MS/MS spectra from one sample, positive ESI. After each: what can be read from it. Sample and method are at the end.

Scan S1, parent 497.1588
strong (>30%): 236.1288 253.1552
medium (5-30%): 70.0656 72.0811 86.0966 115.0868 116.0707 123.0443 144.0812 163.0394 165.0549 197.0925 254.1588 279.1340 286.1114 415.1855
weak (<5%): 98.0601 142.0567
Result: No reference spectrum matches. Ranked ion formulas (unconfirmed): C22H29N2O9S+, score 0.27. Fragments with one fitting formula: 144.0812 C10H10N+, 123.0443 C7H7O2+, 116.0707 C5H10NO2+, 115.0868 C5H11N2O+, 86.0966 C5H12N+, 72.0811 C4H10N+, 70.0656 C4H8N+. Elutes at 80 s.

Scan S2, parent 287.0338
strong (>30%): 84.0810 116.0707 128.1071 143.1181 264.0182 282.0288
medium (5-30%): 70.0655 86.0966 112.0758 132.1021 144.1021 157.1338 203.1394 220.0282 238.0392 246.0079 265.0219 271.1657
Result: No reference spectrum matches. No confident formula. Fragments with one fitting formula: 112.0758 C6H10NO+, 86.0966 C5H12N+, 84.0810 C5H10N+, 70.0655 C4H8N+. Elutes at 113 s.

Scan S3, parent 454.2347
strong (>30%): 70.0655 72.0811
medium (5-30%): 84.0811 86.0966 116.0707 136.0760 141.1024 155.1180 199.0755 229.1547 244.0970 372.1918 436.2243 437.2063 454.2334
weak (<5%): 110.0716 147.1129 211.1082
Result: Ion formula probably C25H32N3O5+. Estimated probability 0.70. Elutes at 130 s.
Peaks: m/z 70.0655 C4H8N+; m/z 72.0811 C4H10N+; m/z 84.0811 C5H10N+; m/z 86.0966 C5H12N+; m/z 110.0716 C5H8N3+; m/z 116.0707 C5H10NO2+; m/z 136.0760 C8H10NO+; m/z 141.1024 C7H13N2O+; m/z 147.1129 C6H15N2O2+; m/z 155.1180 C8H15N2O+; m/z 199.0755 C13H11O2+; m/z 211.1082 C10H15N2O3+; m/z 229.1547 C11H21N2O3+; m/z 244.0970 C14H14NO3+; m/z 372.1918 C20H26N3O4+ loss of C5H6O; m/z 436.2243 C25H30N3O4+ loss of H2O; m/z 437.2063 C25H29N2O5+ loss of NH3; m/z 454.2334 C25H32N3O5+ (precursor)

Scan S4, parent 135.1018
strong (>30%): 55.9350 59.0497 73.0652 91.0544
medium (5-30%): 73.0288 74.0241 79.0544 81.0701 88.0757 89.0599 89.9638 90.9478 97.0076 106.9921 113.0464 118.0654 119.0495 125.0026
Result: Ion C6H15O3+, likely [M+H]+ of C6H14O3; structure open. Elutes at 77 s.

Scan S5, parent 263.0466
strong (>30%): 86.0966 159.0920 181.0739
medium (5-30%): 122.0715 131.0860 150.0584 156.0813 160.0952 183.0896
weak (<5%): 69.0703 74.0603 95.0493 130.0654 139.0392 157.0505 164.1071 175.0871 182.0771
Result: Ion C10H12N2NaO3S+, likely [M+Na]+ of C10H12N2O3S; structure open. Estimated probability 0.84. Elutes at 63 s.
Peaks: m/z 74.0603 C3H8NO+; m/z 130.0654 C9H8N+; m/z 131.0860 C10H11+; m/z 159.0920 C10H11N2+; m/z 175.0871 C10H11N2O+ loss of HNaO2S; m/z 181.0739 C10H10N2Na+ loss of H2O3S; m/z 183.0896 C10H12N2Na+ loss of SO3

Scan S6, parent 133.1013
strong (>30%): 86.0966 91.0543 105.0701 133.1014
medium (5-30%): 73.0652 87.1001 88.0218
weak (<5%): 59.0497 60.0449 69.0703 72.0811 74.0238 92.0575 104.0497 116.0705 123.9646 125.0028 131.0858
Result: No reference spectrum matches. No confident formula. Mass differences fit C2H4 to 105.0701, C3H6 to 91.0543. Fragments with one fitting formula: 105.0701 C8H9+, 91.0543 C7H7+. Elutes at 139 s.

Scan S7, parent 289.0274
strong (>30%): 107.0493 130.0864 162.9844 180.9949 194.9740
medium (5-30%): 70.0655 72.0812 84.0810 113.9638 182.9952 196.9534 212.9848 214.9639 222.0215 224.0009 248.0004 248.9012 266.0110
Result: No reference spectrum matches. No confident formula. Fragments with one fitting formula: 107.0493 C7H7O+, 84.0810 C5H10N+, 72.0812 C4H10N+, 70.0655 C4H8N+. Elutes at 109 s.

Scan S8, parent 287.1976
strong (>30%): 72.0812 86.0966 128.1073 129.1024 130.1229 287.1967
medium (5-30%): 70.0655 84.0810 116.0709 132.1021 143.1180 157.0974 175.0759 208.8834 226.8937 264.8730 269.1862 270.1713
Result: Ion formula probably C14H27N2O4+. Likely class: Carboxylic acids and derivatives. Estimated probability 0.69. Elutes at 125 s.
Peaks: m/z 70.0655 C4H8N+; m/z 72.0812 C4H10N+; m/z 84.0810 C5H10N+; m/z 86.0966 C5H12N+; m/z 116.0709 C5H10NO2+; m/z 128.1073 C7H14NO+; m/z 129.1024 C6H13N2O+; m/z 130.1229 C7H16NO+; m/z 132.1021 C6H14NO2+; m/z 143.1180 C7H15N2O+; m/z 157.0974 C7H13N2O2+; m/z 269.1862 C14H25N2O3+ loss of H2O; m/z 270.1713 C14H24NO4+ loss of NH3; m/z 287.1967 C14H27N2O4+ (precursor)

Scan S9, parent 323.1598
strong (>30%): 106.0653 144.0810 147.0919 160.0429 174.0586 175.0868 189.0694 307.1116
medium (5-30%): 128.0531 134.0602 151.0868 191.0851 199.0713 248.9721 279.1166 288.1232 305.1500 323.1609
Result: Ion C16H23N2O5+, likely [M+H]+ of C16H22N2O5; structure open. A better scan would help confirm this. Estimated probability 0.86. Elutes at 112 s.
Peaks: m/z 106.0653 C7H8N+; m/z 134.0602 C8H8NO+; m/z 144.0810 C10H10N+; m/z 147.0919 C9H11N2+; m/z 151.0868 C8H11N2O+; m/z 175.0868 C10H11N2O+; m/z 189.0694 C15H9+; m/z 191.0851 C15H11+; m/z 199.0713 C8H11N2O4+; m/z 288.1232 C16H18NO4+ loss of H2O + NH3; m/z 305.1500 C16H21N2O4+ loss of H2O; m/z 323.1609 C16H23N2O5+ (precursor)

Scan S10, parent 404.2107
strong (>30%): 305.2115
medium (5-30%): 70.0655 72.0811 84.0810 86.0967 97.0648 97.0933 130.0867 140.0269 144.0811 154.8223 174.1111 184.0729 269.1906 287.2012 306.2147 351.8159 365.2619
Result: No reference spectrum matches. No confident formula. Fragments with one fitting formula: 144.0811 C10H10N+, 130.0867 C6H12NO2+, 97.0648 C6H9O+, 86.0967 C5H12N+, 84.0810 C5H10N+, 72.0811 C4H10N+, 70.0655 C4H8N+. Elutes at 80 s.

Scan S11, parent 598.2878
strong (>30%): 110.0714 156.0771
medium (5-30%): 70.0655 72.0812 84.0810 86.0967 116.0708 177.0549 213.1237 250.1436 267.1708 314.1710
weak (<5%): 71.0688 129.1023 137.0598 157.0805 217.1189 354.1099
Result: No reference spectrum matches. Ranked ion formulas (unconfirmed): C30H40N5O8+, score 0.11. Fragments with one fitting formula: 156.0771 C6H10N3O2+, 116.0708 C5H10NO2+, 110.0714 C5H8N3+, 86.0967 C5H12N+, 84.0810 C5H10N+, 72.0812 C4H10N+, 70.0655 C4H8N+. Elutes at 135 s.

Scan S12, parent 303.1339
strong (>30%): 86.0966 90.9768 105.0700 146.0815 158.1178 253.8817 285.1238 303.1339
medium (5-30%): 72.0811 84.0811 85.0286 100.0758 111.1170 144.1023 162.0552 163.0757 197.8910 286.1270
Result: Ion formula probably C16H19N2O4+. A better scan would help confirm this. Estimated probability 0.78. Elutes at 73 s.
Peaks: m/z 72.0811 C4H10N+; m/z 84.0811 C5H10N+; m/z 85.0286 C4H5O2+; m/z 86.0966 C5H12N+; m/z 100.0758 C5H10NO+; m/z 105.0700 C8H9+; m/z 111.1170 C8H15+; m/z 144.1023 C7H14NO2+; m/z 146.0815 C6H12NO3+; m/z 162.0552 C9H8NO2+; m/z 163.0757 C10H11O2+; m/z 285.1238 C16H17N2O3+ loss of H2O; m/z 303.1339 C16H19N2O4+ (precursor)

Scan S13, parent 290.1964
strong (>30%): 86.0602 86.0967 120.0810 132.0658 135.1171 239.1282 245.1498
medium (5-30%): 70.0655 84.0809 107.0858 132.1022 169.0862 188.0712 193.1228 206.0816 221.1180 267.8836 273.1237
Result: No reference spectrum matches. Ranked ion formulas (unconfirmed): C14H28NO5+, score 0.26. Fragments with one fitting formula: 132.1022 C6H14NO2+, 132.0658 C5H10NO3+, 86.0967 C5H12N+, 86.0602 C4H8NO+, 84.0809 C5H10N+, 70.0655 C4H8N+. Elutes at 55 s.

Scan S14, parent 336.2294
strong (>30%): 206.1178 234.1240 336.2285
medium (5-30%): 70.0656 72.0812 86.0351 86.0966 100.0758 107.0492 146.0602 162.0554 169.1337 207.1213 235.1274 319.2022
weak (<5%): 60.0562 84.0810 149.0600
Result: Ion C18H30N3O3+, likely [M+H]+ of C18H29N3O3; structure open. Likely class: Phenols. Estimated probability 0.89. Elutes at 121 s.
Ranked candidates for C18H29N3O3 [M+H]+: CC(=O)NCCCCNCCCNC(=O)CCc1ccc(O)cc1 (in silico) 0.20; none of these 0.80
Peaks: m/z 70.0656 C4H8N+; m/z 72.0812 C4H10N+; m/z 84.0810 C5H10N+; m/z 86.0966 C5H12N+; m/z 100.0758 C5H10NO+; m/z 107.0492 C7H7O+; m/z 146.0602 C9H8NO+; m/z 149.0600 C9H9O2+; m/z 162.0554 C9H8NO2+; m/z 169.1337 C9H17N2O+; m/z 206.1178 C12H16NO2+; m/z 234.1240 C12H16N3O2+; m/z 319.2022 C18H27N2O3+ loss of NH3; m/z 336.2285 C18H30N3O3+ (precursor)

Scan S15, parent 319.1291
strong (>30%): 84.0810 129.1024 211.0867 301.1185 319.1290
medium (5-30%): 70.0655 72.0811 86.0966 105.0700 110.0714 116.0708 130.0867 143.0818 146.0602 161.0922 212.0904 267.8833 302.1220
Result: Reads as metal adduct ion. Estimated probability 0.55. Elutes at 46 s.

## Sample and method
Organism: Mus musculus
MS platform: Q Exactive
Study design: Pregnant mouse dams were given ampicillin or PBS either before delivery (antepartum) or after birth (postpartum). Fecal and serum samples from dams and infants were profiled by untargeted LC-MS/MS over time to see how maternal antibiotics change the metabolome.
Sample: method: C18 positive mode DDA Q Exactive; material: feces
Project: Maternal Infant Mouse Antibiotics
Tags: antibiotics, milk
Repository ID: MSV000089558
